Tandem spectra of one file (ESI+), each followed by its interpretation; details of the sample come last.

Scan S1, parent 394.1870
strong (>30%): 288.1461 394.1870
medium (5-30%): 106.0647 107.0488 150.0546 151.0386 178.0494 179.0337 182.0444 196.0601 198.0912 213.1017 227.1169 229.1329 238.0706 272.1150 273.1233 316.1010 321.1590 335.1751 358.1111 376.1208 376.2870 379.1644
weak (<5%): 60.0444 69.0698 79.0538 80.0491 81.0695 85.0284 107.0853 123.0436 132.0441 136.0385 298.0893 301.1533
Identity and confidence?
Fragments with one fitting formula: 123.0436 C7H7O2+, 107.0853 C8H11+, 107.0488 C7H7O+, 106.0647 C7H8N+, 85.0284 C4H5O2+, 81.0695 C6H9+, 80.0491 C5H6N+, 79.0538 C6H7+, 69.0698 C5H9+, 60.0444 C2H6NO+. Elutes at 350 s.

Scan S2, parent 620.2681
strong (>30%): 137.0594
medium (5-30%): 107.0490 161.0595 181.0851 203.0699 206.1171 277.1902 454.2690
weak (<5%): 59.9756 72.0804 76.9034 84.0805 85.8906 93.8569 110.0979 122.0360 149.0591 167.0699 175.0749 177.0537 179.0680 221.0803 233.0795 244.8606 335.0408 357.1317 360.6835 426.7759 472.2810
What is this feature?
Best ion formula, uncertain: C30H39N5NaO8+. Another ion of the same compound would help confirm this. Elutes at 292 s.
Peak formulas, by exact mass: 277.1902 C16H25N2O2+; 221.0803 C12H13O4+; 206.1171 C12H16NO2+; 203.0699 C12H11O3+; 181.0851 C10H13O3+; 161.0595 C10H9O2+; 137.0594 C8H9O2+; 107.0490 C7H7O+

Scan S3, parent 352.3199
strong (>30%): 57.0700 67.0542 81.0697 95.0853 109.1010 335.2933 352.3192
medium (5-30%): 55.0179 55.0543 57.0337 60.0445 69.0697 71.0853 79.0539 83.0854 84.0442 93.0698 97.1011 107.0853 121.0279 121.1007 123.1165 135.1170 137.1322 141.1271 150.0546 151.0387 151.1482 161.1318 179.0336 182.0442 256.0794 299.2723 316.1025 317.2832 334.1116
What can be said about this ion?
Ion C22H42NO2+, likely [M+NH4]+ of C22H38O2; structure open. Class: Fatty Acyls. Elutes at 484 s.
Peak formulas, by exact mass: 352.3192 C22H42NO2+ (precursor); 335.2933 C22H39O2+; 317.2832 C22H37O+; 299.2723 C22H35+; 161.1318 C12H17+; 151.1482 C11H19+; 141.1271 C9H17O+; 137.1322 C10H17+; 135.1170 C10H15+; 123.1165 C9H15+; 121.1007 C9H13+; 109.1010 C8H13+; 107.0853 C8H11+; 97.1011 C7H13+; 95.0853 C7H11+; 93.0698 C7H9+; 83.0854 C6H11+; 81.0697 C6H9+; 79.0539 C6H7+; 71.0853 C5H11+; 69.0697 C5H9+; 67.0542 C5H7+; 57.0700 C4H9+; 57.0337 C3H5O+; 55.0543 C4H7+; 55.0179 C3H3O+

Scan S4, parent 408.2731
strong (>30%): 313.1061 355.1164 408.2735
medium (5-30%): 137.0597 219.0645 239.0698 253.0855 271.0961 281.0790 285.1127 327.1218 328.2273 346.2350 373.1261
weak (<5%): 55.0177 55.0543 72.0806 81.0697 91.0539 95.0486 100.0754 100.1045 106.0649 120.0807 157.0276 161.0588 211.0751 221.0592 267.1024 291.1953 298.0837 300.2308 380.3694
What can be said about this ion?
Fragments with one fitting formula: 137.0597 C8H9O2+, 120.0807 C8H10N+, 106.0649 C7H8N+, 81.0697 C6H9+. Elutes at 281 s.

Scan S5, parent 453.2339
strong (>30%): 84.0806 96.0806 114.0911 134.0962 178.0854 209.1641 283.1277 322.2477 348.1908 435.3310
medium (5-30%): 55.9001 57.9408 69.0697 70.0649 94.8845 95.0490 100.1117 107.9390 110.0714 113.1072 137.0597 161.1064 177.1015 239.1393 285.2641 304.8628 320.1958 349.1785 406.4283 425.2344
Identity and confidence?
Fragments with one fitting formula: 161.1064 C10H13N2+, 137.0597 C8H9O2+, 134.0962 C9H12N+, 114.0911 C6H12NO+, 113.1072 C6H13N2+, 100.1117 C6H14N+, 96.0806 C6H10N+, 95.0490 C6H7O+, 84.0806 C5H10N+, 70.0649 C4H8N+, 69.0697 C5H9+. Elutes at 257 s.

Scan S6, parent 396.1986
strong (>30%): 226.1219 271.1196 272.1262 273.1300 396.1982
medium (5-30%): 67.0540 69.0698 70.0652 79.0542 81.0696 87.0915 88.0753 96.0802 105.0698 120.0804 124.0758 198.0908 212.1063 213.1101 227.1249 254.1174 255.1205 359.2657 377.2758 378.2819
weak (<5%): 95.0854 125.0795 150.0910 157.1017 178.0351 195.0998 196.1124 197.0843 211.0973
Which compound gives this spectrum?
Ion C23H27N2O4+, likely [M+H]+ of C23H26N2O4; structure open. The selected precursor is its M+1 isotope peak. Elutes at 324 s.

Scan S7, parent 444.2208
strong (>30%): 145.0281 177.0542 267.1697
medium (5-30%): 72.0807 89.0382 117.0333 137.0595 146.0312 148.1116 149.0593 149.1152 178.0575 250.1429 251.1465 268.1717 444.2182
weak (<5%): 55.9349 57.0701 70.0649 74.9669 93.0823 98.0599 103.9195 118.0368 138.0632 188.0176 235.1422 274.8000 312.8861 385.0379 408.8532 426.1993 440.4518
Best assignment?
Best ion formula, uncertain: C24H31N2O6+. The selected precursor is its M+1 isotope peak. Elutes at 283 s.

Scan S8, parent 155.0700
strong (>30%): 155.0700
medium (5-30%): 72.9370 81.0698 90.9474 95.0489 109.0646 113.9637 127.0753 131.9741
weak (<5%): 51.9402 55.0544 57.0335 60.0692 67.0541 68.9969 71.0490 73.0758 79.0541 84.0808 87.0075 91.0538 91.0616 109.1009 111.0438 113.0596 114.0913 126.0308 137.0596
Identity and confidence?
Composition C8H11O3+; not identified further. May be an in-source fragment. Elutes at 273 s.
Peak formulas, by exact mass: 155.0700 C8H11O3+ (precursor); 137.0596 C8H9O2+; 127.0753 C7H11O2+; 126.0308 C6H6O3+•; 113.0596 C6H9O2+; 111.0438 C6H7O2+; 109.0646 C7H9O+; 95.0489 C6H7O+; 91.0538 C7H7+; 87.0075 C3H3O3+; 81.0698 C6H9+; 79.0541 C6H7+; 71.0490 C4H7O+; 68.9969 C3HO2+; 67.0541 C5H7+; 57.0335 C3H5O+; 55.0544 C4H7+

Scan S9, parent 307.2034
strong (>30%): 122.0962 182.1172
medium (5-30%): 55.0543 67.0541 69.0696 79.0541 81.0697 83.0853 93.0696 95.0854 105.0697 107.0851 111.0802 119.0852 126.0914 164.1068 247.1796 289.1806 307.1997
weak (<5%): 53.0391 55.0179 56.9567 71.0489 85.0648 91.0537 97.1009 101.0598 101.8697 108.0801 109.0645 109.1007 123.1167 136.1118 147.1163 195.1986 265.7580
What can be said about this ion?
Best ion formula, uncertain: C17H27N2O3+. Elutes at 312 s.
Peak formulas, by exact mass: 307.1997 C17H27N2O3+ (precursor); 247.1796 C15H23N2O+; 182.1172 C10H16NO2+; 164.1068 C10H14NO+; 147.1163 C11H15+; 126.0914 C7H12NO+; 122.0962 C8H12N+; 119.0852 C9H11+; 111.0802 C7H11O+; 109.1007 C8H13+; 107.0851 C8H11+; 105.0697 C8H9+; 97.1009 C7H13+; 95.0854 C7H11+; 93.0696 C7H9+; 83.0853 C6H11+; 81.0697 C6H9+; 79.0541 C6H7+; 69.0696 C5H9+; 67.0541 C5H7+; 55.0543 C4H7+

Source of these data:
Source: Mus musculus
Instrument: Q Exactive
Study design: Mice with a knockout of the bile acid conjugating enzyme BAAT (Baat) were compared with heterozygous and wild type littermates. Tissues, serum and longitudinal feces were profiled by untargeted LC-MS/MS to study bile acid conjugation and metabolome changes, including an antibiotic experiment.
Extract: 70% methanol
Material: feces
Genotype: wild type
Study: BAAT knockout mouse metabolome
